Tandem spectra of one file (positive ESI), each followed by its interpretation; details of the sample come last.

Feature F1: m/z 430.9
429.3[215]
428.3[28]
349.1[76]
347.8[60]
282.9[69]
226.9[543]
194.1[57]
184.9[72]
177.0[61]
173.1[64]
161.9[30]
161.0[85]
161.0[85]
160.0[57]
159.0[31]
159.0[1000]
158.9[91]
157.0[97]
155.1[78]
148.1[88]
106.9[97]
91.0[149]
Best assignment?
Reads as inorganic or metal-containing ion. Confidence 0.80. Eluted at 10.8 min.

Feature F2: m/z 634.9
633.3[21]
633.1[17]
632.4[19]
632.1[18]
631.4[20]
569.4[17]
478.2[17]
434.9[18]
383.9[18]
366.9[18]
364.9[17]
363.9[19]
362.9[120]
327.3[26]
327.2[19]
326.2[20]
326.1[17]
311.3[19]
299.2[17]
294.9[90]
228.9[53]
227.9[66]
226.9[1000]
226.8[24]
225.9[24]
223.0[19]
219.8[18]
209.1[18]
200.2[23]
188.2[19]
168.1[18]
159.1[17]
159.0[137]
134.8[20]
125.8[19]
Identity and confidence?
Reads as inorganic or metal-containing ion. This scan alone may not settle the call. Confidence 0.75. Eluted at 11.4 min.

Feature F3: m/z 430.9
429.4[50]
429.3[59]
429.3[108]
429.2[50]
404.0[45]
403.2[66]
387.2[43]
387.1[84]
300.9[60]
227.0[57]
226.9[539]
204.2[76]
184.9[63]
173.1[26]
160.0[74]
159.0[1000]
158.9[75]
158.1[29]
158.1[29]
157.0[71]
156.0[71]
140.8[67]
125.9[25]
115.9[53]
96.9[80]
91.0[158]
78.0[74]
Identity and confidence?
Reads as inorganic or metal-containing ion. Confidence 0.80. Eluted at 11.5 min.

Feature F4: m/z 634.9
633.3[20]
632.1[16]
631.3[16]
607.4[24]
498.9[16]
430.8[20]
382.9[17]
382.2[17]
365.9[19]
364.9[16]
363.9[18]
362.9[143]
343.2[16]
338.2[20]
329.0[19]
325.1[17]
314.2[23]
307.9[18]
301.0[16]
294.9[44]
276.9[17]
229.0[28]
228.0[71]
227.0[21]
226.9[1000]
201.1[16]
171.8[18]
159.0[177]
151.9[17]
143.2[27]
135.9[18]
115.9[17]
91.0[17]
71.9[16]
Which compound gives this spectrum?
Reads as inorganic or metal-containing ion. Confidence 0.80. Eluted at 12.6 min.

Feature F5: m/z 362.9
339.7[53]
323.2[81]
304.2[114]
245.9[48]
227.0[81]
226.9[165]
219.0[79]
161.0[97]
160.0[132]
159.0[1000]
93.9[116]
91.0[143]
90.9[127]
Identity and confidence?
Reads as inorganic or metal-containing ion. Confidence 0.65. Eluted at 12.8 min.

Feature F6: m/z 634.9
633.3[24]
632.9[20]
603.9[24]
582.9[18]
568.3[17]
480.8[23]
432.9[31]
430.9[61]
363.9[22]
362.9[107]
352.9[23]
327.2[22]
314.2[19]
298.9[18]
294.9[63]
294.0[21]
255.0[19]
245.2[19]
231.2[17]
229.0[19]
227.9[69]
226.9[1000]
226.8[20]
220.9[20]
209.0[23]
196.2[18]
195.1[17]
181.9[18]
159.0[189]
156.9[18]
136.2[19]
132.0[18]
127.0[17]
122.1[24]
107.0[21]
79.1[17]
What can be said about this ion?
Reads as inorganic or metal-containing ion. Confidence 0.80. Eluted at 12.9 min.

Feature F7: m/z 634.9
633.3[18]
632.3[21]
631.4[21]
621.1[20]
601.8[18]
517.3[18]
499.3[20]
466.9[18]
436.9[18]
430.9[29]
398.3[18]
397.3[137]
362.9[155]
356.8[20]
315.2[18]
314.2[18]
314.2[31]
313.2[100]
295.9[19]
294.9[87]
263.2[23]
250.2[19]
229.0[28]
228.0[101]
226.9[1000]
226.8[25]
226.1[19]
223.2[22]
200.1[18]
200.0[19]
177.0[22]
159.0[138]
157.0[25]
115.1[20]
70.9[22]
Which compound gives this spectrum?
Reads as inorganic or metal-containing ion. Confidence 0.80. Eluted at 12.9 min.

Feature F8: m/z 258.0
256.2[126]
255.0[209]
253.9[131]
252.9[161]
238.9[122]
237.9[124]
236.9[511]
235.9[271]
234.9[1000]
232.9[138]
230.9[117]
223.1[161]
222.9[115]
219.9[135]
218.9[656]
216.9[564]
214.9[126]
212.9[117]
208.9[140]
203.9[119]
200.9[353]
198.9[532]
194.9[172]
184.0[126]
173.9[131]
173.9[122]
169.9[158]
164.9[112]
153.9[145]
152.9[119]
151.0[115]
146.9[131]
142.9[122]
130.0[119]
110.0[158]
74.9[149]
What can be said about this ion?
Reads as inorganic or metal-containing ion. Confidence 0.65. Eluted at 13.6 min.

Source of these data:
Sample origin: Pseudomonas aeruginosa
Instrument: maXis
Extract: crude extract
Strain: clinical isolate
Method: maXis
Dataset: Pseudomonas aeruginosa clinic isolates crude extraction Dataset
